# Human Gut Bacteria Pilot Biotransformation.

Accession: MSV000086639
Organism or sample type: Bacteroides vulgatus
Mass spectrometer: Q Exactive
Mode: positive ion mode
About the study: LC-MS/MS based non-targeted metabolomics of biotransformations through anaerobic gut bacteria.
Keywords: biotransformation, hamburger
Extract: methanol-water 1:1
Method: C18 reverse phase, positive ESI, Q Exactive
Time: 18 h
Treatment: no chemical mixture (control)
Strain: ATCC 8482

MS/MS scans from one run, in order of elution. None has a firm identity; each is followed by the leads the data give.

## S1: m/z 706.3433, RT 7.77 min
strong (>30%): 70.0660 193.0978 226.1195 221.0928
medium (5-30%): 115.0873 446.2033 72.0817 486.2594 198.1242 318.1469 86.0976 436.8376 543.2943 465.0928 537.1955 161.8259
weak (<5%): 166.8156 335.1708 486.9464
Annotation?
Low-mass fragments fit 115.0873 C5H11N2O+, 72.0817 C4H10N+, 70.0660 C4H8N+.

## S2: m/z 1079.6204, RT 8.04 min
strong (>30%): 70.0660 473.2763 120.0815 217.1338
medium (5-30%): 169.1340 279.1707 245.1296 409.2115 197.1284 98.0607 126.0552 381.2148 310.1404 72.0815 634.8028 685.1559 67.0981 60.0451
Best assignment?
Low-mass fragments fit 169.1340 C9H17N2O+, 126.0552 C6H8NO2+, 120.0815 C8H10N+, 98.0607 C5H8NO+, 72.0815 C4H10N+, 70.0660 C4H8N+, 60.0451 C2H6NO+.

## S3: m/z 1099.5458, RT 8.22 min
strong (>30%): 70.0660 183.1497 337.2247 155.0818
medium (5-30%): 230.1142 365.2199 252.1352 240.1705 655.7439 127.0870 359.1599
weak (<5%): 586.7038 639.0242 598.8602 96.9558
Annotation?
Low-mass fragments fit 155.0818 C7H11N2O2+, 127.0870 C6H11N2O+, 70.0660 C4H8N+.
